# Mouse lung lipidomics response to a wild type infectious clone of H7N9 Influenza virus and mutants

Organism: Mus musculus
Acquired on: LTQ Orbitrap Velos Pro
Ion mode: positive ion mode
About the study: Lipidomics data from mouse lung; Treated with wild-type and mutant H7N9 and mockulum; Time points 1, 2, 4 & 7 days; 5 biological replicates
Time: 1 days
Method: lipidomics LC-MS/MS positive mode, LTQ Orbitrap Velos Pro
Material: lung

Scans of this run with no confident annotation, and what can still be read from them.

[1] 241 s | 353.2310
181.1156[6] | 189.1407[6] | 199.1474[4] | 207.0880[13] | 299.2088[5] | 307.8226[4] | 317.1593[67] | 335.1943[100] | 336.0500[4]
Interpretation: The ion is C20H33O5+. A better scan would help confirm this. Much of the strong signal is not assigned to this ion.

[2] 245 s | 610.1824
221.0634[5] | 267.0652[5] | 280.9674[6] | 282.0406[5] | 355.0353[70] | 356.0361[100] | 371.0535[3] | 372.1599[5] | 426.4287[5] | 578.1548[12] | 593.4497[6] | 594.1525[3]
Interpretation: Reads as siloxane background ion. A better scan would help confirm this. Estimated probability 0.93.

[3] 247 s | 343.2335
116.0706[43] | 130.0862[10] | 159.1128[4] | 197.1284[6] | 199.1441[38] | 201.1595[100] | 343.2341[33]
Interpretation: Formula candidates: C16H31N4O4+ (100% of fragment height). The first would be C16H30N4O4 as [M+H]+. Assuming C16H31N4O4+: main product ions: 201.1595 C10H21N2O2+, 199.1441 C10H19N2O2+, 130.0862 C6H12NO2+, 116.0706 C5H10NO2+.

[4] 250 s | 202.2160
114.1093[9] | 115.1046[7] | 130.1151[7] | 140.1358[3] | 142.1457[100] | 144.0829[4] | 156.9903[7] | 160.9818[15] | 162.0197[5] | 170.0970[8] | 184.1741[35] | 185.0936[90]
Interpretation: Tentative composition C12H28NO+. Much of the strong signal is not assigned to this ion.

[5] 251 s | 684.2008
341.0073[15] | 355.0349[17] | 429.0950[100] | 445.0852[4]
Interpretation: Reads as siloxane background ion. A better scan would help confirm this. Estimated probability 0.93.

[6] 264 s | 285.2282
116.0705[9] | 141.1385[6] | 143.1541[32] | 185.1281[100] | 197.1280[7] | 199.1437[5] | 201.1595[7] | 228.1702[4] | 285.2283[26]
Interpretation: Formula candidates: C14H29N4O2+ (100% of fragment height). The first would be C14H28N4O2 as [M+H]+. Assuming C14H29N4O2+: fragments: 201.1595 C10H21N2O2+, 197.1280 C10H17N2O2+, 185.1281 C9H17N2O2+, 143.1541 C8H19N2+, 141.1385 C8H17N2+, 116.0705 C5H10NO2+.

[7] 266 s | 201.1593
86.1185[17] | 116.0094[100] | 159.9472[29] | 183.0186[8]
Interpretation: Ion C10H21N2O2+, likely [M+H]+ of C10H20N2O2; structure open. Much of the strong signal is not assigned to this ion.

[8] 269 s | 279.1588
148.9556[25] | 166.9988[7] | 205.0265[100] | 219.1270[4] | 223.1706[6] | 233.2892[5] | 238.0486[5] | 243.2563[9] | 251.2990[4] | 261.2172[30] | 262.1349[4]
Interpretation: The ion is C16H23O4+. A better scan would help confirm this. Much of the strong signal is not assigned to this ion.

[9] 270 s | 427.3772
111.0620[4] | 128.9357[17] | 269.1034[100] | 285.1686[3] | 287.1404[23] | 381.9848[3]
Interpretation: The ion is C26H51O4+. A better scan would help confirm this. Much of the strong signal is not assigned to this ion.

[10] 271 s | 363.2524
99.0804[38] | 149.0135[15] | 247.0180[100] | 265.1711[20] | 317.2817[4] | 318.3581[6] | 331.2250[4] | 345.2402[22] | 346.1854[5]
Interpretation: Tentative composition C22H35O4+. Much of the strong signal is not assigned to this ion.

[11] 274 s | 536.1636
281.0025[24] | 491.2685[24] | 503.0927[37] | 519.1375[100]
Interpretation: Reads as siloxane background ion. A better scan would help confirm this. Estimated probability 0.93.

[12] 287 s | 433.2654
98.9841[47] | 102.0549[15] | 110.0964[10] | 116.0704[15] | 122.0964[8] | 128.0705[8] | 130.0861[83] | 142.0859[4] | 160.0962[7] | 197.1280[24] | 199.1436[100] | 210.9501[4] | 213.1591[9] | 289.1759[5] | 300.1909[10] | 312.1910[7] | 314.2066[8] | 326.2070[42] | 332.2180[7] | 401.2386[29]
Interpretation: Low-mass fragments fit 130.0861 C6H12NO2+, 116.0704 C5H10NO2+, 102.0549 C4H8NO2+.

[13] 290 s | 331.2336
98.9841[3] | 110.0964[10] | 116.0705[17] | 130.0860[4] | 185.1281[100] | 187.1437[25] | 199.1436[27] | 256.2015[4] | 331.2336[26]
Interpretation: Low-mass fragments fit 116.0705 C5H10NO2+, 110.0964 C7H12N+. Formula candidates: C15H31N4O4+ (95% of fragment height). The first would be C15H30N4O4 as [M+H]+.

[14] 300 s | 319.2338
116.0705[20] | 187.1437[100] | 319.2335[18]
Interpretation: Ion C14H31N4O4+, likely [M+H]+ of C14H30N4O4; structure open. Estimated probability 0.86.
Candidates for C14H30N4O4 [M+H]+, with the chance of each: COC(=O)NCCCNCCCCNCCCNC(=O)OC (in silico): 0.20 | something else: 0.80

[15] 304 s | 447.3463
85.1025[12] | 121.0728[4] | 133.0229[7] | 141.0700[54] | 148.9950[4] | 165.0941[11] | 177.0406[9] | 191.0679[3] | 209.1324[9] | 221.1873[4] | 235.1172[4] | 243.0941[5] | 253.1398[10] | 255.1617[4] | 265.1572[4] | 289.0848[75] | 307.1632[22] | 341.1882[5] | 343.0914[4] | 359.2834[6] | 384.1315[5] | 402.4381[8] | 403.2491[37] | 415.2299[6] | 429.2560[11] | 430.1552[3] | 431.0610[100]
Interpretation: The ion is C28H47O4+. A better scan would help confirm this. Much of the strong signal is not assigned to this ion.

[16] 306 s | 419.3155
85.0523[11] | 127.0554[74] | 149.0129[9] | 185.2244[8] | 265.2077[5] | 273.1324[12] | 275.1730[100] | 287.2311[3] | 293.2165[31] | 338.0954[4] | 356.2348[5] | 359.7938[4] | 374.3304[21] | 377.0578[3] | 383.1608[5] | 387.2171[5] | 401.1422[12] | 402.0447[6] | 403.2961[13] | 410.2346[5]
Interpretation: Tentative composition C26H43O4+. A better scan would help confirm this. Much of the strong signal is not assigned to this ion.
